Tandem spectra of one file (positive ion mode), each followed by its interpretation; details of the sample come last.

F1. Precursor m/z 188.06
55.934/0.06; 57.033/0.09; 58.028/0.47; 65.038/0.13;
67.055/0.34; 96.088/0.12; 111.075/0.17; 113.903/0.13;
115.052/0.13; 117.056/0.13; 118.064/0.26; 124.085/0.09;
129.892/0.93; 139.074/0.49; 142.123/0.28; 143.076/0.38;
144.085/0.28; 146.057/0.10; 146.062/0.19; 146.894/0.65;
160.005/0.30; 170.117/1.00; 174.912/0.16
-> Likely inorganic or metal-containing ion. A better scan would help confirm this. RT 298 s.

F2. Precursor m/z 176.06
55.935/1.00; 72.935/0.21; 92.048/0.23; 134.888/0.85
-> Likely inorganic or metal-containing ion. A better scan would help confirm this. RT 298 s.

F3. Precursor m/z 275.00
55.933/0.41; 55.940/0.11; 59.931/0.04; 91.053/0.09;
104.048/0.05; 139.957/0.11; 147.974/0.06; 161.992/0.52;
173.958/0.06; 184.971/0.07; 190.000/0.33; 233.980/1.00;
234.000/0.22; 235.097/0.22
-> Likely inorganic or metal-containing ion. A better scan would help confirm this. RT 298 s.

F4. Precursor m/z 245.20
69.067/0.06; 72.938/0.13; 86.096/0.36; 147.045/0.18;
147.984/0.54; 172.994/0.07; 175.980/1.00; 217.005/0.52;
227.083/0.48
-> Likely inorganic or metal-containing ion. RT 298 s.

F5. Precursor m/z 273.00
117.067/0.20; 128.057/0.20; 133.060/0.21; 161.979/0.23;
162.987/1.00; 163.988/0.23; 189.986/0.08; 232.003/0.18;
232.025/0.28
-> Likely inorganic or metal-containing ion. A better scan would help confirm this. RT 298 s.

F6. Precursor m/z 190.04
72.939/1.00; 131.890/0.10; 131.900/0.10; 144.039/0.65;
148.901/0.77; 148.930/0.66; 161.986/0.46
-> Likely inorganic or metal-containing ion. RT 298 s.

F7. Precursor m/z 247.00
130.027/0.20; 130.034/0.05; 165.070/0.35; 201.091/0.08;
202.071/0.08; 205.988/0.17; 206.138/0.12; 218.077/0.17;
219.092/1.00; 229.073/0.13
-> Likely inorganic or metal-containing ion. A better scan would help confirm this. RT 298 s.

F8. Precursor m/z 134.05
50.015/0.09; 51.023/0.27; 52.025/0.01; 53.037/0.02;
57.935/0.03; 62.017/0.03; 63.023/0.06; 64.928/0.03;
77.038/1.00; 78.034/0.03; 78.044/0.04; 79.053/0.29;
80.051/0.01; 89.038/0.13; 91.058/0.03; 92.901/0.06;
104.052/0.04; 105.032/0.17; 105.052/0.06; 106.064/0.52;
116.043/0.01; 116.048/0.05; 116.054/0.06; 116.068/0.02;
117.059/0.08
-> Likely inorganic or metal-containing ion. A better scan would help confirm this. RT 299 s.

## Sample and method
Species: Mus musculus
Mass spectrometer: ABI Sciex 5600 TripleTOF
Preparation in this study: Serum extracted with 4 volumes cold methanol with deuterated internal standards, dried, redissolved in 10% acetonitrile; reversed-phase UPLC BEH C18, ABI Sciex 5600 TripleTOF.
Run details: material: serum; genotype: wild type; treatment: none (chow diet); chromatography: Reversed phase; ACQUITY UPLC BEH C18 (100 x 2.1mm,1.7um)
Title: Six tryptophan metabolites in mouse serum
